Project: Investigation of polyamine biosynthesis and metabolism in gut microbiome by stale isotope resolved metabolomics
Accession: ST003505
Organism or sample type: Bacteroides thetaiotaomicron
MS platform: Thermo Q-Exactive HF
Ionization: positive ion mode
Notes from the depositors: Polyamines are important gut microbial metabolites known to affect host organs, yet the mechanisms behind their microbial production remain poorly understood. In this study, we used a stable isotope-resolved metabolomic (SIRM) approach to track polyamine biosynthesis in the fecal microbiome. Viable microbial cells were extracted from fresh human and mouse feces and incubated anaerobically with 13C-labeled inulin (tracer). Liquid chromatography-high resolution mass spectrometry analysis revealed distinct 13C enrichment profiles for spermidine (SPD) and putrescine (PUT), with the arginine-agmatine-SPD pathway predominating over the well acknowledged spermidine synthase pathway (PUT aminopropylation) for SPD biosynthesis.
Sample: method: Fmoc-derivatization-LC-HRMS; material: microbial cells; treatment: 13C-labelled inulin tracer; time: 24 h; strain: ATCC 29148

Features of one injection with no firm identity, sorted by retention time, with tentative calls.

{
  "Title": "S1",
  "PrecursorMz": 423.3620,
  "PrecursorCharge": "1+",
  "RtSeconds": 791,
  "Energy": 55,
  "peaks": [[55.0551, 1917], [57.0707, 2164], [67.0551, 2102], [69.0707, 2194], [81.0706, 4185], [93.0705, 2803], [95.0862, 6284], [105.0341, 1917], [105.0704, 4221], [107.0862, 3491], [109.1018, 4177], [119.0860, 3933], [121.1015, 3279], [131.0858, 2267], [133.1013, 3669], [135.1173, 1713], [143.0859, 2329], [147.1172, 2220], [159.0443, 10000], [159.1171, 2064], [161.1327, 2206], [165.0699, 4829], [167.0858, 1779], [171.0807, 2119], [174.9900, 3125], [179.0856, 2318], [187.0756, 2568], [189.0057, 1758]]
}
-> Best ion formula, uncertain: C30H47O+. Another ion of the same compound would help confirm this. Confidence 0.89. The spectrum may be mixed.
Fragment ions: 179.0856 C14H11+; 171.0807 C12H11O+; 167.0858 C13H11+; 165.0699 C13H9+; 161.1327 C12H17+; 159.1171 C12H15+; 147.1172 C11H15+; 143.0859 C11H11+; 135.1173 C10H15+; 133.1013 C10H13+; 131.0858 C10H11+; 121.1015 C9H13+; 119.0860 C9H11+; 109.1018 C8H13+; 107.0862 C8H11+; 105.0704 C8H9+; 105.0341 C7H5O+; 95.0862 C7H11+; 93.0705 C7H9+; 81.0706 C6H9+; 69.0707 C5H9+; 67.0551 C5H7+; 57.0707 C4H9+; 55.0551 C4H7+

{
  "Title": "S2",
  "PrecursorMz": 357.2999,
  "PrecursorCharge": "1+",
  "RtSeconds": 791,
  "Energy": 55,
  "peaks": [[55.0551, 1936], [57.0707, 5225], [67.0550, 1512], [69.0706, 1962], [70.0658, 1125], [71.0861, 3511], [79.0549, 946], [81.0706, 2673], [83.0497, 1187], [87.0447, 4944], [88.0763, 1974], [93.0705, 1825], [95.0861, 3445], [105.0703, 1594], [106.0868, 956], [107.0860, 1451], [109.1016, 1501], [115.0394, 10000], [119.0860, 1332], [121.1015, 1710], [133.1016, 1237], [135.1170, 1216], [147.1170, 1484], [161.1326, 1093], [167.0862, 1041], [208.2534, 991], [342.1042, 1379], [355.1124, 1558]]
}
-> Fragments with one fitting formula: 147.1170 C11H15+, 135.1170 C10H15+, 133.1016 C10H13+, 121.1015 C9H13+, 119.0860 C9H11+, 115.0394 C5H7O3+, 109.1016 C8H13+, 107.0860 C8H11+, 106.0868 C4H12NO2+, 105.0703 C8H9+, 95.0861 C7H11+, 93.0705 C7H9+, 88.0763 C4H10NO+, 87.0447 C4H7O2+, 83.0497 C5H7O+, 81.0706 C6H9+, 79.0549 C6H7+, 71.0861 C5H11+, 70.0658 C4H8N+, 69.0706 C5H9+, 67.0550 C5H7+. No confident formula. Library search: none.

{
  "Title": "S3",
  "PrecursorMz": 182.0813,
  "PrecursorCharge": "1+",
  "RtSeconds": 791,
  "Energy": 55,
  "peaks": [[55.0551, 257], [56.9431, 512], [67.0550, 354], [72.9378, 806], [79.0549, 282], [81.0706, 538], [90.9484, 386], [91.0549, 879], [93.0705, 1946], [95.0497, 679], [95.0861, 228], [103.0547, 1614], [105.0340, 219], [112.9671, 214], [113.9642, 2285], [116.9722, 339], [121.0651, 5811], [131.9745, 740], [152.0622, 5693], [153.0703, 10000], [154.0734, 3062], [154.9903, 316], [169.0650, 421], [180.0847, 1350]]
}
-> Ion formula C9H12NO3+; adduct and structure open. Some main peaks are unassigned, so the spectrum may be mixed.

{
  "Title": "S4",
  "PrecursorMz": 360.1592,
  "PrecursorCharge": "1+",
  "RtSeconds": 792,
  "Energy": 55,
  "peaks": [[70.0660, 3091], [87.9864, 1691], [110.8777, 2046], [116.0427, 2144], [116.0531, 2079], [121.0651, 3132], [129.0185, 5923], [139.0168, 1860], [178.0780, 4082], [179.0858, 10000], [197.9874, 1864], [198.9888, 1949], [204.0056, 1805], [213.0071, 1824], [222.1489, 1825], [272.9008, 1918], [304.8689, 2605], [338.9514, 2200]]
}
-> Ion formula C23H22NO3+; adduct and structure open. This scan alone may not settle the call. Some main peaks are unassigned, so the spectrum may be mixed.

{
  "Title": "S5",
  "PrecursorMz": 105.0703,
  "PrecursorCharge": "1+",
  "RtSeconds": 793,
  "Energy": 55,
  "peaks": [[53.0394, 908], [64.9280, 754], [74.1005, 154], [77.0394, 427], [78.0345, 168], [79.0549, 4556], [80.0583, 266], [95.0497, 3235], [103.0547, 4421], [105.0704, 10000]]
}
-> Ion formula C8H9+; adduct and structure open.

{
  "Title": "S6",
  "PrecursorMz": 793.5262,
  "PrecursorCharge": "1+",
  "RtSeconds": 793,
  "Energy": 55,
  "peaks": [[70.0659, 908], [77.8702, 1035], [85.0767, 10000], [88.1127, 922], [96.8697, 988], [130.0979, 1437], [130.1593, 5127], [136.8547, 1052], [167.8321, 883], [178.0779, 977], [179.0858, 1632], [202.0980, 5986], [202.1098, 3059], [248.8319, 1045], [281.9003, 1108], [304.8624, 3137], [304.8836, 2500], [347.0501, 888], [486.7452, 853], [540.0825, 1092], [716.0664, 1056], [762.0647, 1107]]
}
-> Fragments with one fitting formula: 130.1593 C8H20N+, 130.0979 C5H12N3O+, 88.1127 C5H14N+, 85.0767 C4H9N2+, 70.0659 C4H8N+. No confident formula. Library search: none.

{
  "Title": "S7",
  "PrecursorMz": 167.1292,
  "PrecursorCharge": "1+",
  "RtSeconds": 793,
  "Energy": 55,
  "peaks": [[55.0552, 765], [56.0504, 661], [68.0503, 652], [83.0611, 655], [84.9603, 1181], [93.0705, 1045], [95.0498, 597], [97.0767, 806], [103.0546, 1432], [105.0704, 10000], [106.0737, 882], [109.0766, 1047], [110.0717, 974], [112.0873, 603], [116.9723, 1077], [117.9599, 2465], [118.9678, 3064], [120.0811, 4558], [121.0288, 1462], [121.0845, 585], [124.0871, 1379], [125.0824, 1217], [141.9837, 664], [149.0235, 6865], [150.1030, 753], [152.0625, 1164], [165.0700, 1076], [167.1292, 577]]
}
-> Ion formula C8H15N4+; adduct and structure open. The spectrum may be mixed.

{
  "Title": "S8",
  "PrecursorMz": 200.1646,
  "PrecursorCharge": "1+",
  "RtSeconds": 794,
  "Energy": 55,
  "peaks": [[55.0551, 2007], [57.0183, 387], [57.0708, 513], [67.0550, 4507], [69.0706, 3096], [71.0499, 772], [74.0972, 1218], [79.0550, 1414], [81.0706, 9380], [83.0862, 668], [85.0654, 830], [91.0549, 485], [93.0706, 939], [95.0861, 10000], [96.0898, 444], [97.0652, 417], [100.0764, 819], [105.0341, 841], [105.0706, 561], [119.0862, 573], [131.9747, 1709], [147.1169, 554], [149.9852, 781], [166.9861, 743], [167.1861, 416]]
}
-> C11H22NO2+; most likely C11H21NO2 as [M+H]+. No structure assigned. Confidence 0.85.
Fragment ions: 147.1169 C11H15+ (loss of 2 H2O + NH3); 119.0862 C9H11+ (loss of C2H11NO2); 105.0706 C8H9+ (loss of C3H13NO2); 100.0764 C5H10NO+ (loss of C6H12O); 97.0652 C6H9O+ (loss of C5H13NO); 95.0861 C7H11+ (loss of C4H11NO2); 93.0706 C7H9+ (loss of C4H13NO2); 91.0549 C7H7+ (loss of C4H15NO2); 85.0654 C5H9O+ (loss of C6H13NO); 83.0862 C6H11+ (loss of C5H11NO2); 81.0706 C6H9+ (loss of C5H13NO2); 79.0550 C6H7+ (loss of C5H15NO2); 74.0972 C4H12N+ (loss of C7H10O2); 71.0499 C4H7O+ (loss of C7H15NO); 69.0706 C5H9+ (loss of C6H13NO2); 67.0550 C5H7+ (loss of C6H15NO2); 57.0708 C4H9+ (loss of C7H13NO2); 55.0551 C4H7+ (loss of C7H15NO2)

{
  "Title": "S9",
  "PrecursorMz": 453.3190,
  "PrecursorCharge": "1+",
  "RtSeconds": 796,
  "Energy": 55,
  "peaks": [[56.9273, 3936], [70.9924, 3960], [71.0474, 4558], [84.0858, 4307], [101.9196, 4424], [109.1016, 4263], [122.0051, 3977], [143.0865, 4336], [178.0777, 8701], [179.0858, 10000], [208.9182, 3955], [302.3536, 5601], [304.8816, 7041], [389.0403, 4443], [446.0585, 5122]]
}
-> Ion formula C24H46NaO6+; adduct and structure open. Another ion of the same compound would help confirm this. Some main peaks are unassigned, so the spectrum may be mixed.

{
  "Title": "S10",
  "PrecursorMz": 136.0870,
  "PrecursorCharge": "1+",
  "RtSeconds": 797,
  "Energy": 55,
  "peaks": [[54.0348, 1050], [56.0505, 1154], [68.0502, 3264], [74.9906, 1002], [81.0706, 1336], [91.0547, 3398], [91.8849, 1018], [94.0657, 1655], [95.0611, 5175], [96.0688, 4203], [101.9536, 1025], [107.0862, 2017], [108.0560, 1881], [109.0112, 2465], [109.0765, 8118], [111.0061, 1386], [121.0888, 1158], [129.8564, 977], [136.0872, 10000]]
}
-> Mass differences fit HCN to 109.0765, C2H4 to 108.0560. Fragments with one fitting formula: 109.0765 C6H9N2+, 108.0560 C5H6N3+, 107.0862 C8H11+, 95.0611 C5H7N2+, 94.0657 C6H8N+, 91.0547 C7H7+, 81.0706 C6H9+, 68.0502 C4H6N+. No confident formula. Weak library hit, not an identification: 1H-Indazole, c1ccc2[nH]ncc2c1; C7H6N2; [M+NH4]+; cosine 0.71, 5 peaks.

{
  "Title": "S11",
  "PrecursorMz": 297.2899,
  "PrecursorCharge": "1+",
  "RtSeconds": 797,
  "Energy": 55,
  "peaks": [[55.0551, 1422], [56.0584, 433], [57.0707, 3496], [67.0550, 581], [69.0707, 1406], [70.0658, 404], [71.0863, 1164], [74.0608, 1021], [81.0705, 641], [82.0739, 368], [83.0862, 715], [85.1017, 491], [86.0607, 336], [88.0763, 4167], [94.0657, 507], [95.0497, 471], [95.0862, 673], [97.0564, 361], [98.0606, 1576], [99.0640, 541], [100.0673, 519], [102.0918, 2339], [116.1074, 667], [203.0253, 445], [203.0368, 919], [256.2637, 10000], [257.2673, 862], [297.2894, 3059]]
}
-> Best ion formula, uncertain: C18H37N2O+. Another ion of the same compound would help confirm this. Confidence 0.84.
Fragment ions: 297.2894 precursor; 256.2637 C16H34NO+ (loss of C2H3N); 116.1074 C6H14NO+ (loss of C12H23N); 102.0918 C5H12NO+ (loss of C13H25N); 98.0606 C5H8NO+ (loss of C13H29N); 95.0862 C7H11+; 95.0497 C6H7O+; 94.0657 C6H8N+; 88.0763 C4H10NO+; 85.1017 C6H13+; 83.0862 C6H11+; 81.0705 C6H9+; 74.0608 C3H8NO+; 71.0863 C5H11+; 70.0658 C4H8N+; 69.0707 C5H9+; 67.0550 C5H7+; 57.0707 C4H9+; 55.0551 C4H7+

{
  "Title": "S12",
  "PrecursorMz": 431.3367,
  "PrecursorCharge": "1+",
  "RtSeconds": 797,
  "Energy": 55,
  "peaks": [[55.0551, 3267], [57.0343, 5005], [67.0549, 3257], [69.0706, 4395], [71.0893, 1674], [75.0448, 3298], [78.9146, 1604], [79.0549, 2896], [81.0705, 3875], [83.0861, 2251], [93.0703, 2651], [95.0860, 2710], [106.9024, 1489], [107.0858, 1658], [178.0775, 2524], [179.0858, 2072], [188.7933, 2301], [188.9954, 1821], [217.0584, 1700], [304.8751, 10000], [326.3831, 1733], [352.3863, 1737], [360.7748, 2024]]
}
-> Best ion formula, uncertain: C24H47O6+. Confidence 0.60.
Fragment ions: 107.0858 C8H11+; 95.0860 C7H11+; 93.0703 C7H9+; 83.0861 C6H11+; 81.0705 C6H9+; 79.0549 C6H7+; 75.0448 C3H7O2+; 69.0706 C5H9+; 67.0549 C5H7+; 57.0343 C3H5O+; 55.0551 C4H7+

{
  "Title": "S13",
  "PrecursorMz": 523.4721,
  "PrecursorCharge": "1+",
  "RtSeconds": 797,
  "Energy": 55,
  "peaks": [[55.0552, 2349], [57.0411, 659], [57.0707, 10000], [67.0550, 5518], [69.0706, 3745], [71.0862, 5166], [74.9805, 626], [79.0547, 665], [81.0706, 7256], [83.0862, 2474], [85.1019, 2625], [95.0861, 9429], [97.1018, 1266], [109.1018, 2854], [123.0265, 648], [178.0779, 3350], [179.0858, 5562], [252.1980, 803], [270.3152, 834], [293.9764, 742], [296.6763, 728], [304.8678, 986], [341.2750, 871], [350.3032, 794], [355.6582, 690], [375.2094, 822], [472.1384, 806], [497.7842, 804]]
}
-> C33H63O4+; most likely C33H64O5 as [M+H-H2O]+. No structure assigned. This scan alone may not settle the call. Confidence 0.88.
Fragment ions: 109.1018 C8H13+; 97.1018 C7H13+; 95.0861 C7H11+; 85.1019 C6H13+; 83.0862 C6H11+; 81.0706 C6H9+; 79.0547 C6H7+; 71.0862 C5H11+; 69.0706 C5H9+; 67.0550 C5H7+; 57.0707 C4H9+; 55.0552 C4H7+

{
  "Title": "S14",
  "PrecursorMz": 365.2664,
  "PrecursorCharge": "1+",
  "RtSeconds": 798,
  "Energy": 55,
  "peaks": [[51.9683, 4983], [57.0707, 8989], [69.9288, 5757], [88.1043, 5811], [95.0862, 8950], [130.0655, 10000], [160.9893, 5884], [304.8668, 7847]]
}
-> Best ion formula, uncertain: C20H38NaO4+. Another ion of the same compound would help confirm this. Some main peaks are unassigned, so the spectrum may be mixed.

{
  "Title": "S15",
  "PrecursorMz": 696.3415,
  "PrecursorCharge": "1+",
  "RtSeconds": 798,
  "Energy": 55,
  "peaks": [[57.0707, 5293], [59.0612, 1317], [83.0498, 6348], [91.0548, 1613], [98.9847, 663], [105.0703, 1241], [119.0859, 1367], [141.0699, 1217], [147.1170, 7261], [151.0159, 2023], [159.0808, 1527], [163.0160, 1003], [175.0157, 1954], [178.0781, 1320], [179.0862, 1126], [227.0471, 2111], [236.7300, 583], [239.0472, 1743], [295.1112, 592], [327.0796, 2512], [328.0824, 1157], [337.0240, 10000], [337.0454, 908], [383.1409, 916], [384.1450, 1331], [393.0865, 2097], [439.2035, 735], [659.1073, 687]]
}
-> Fragments with one fitting formula: 159.0808 C11H11O+, 147.1170 C11H15+, 119.0859 C9H11+, 105.0703 C8H9+, 91.0548 C7H7+, 83.0498 C5H7O+. Ranked ion formulas (unconfirmed): C42H47N3NaO5+ (85% of fragment height). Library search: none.

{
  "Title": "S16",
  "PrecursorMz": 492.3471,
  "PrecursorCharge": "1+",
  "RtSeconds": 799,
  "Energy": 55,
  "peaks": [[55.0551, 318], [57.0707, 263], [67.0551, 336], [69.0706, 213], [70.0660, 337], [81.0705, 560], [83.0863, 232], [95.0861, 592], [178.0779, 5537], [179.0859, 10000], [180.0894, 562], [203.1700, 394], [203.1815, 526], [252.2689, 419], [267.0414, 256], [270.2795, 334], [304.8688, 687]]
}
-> Ranked ion formulas (unconfirmed): C32H46NO3+ (60% of fragment height). If right, neutral C32H45NO3, [M+H]+. If C32H46NO3+: assigned ions: 252.2689 C17H34N+, 179.0859 C14H11+, 95.0861 C7H11+, 81.0705 C6H9+. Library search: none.

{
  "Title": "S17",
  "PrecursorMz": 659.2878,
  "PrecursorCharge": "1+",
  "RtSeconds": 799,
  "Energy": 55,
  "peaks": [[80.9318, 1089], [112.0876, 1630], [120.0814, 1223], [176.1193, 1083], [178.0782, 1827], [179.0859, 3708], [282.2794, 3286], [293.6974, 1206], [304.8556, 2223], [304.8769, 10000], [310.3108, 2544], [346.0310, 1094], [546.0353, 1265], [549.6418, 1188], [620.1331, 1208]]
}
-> Fragments with one fitting formula: 120.0814 C8H10N+, 112.0876 C5H10N3+. No confident formula. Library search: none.

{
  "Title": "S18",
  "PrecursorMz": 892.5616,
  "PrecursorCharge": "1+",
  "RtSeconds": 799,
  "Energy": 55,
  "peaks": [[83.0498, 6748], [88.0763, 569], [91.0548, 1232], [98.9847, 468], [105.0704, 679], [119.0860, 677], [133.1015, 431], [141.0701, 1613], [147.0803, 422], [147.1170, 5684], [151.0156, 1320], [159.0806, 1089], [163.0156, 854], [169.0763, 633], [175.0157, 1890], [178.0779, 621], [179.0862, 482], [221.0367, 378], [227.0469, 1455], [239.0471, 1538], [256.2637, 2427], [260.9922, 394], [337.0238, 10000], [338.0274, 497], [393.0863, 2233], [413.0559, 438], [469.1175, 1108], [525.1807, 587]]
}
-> Fragments with one fitting formula: 159.0806 C11H11O+, 147.1170 C11H15+, 141.0701 C11H9+, 119.0860 C9H11+, 105.0704 C8H9+, 91.0548 C7H7+, 88.0763 C4H10NO+, 83.0498 C5H7O+. No confident formula. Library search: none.

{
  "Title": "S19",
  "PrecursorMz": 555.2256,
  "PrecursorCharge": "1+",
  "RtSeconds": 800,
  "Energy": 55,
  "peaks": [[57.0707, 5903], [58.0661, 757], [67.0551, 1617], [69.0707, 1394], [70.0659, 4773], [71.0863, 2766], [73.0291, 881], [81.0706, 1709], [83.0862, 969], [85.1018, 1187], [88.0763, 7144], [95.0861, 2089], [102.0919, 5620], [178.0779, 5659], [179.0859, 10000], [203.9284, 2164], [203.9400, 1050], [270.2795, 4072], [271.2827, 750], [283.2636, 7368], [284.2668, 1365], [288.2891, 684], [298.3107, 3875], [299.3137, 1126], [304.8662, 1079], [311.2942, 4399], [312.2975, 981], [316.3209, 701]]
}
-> C34H32N2NaO4+; most likely C34H32N2O4 as [M+Na]+. No structure assigned. Another ion of the same compound would help confirm this. Confidence 0.87.
Fragment ions: 179.0859 C14H11+; 178.0779 C14H10+•; 102.0919 C5H12NO+; 95.0861 C7H11+; 88.0763 C4H10NO+; 85.1018 C6H13+; 83.0862 C6H11+; 81.0706 C6H9+; 73.0291 C3H5O2+; 71.0863 C5H11+; 70.0659 C4H8N+; 69.0707 C5H9+; 67.0551 C5H7+; 58.0661 C3H8N+; 57.0707 C4H9+
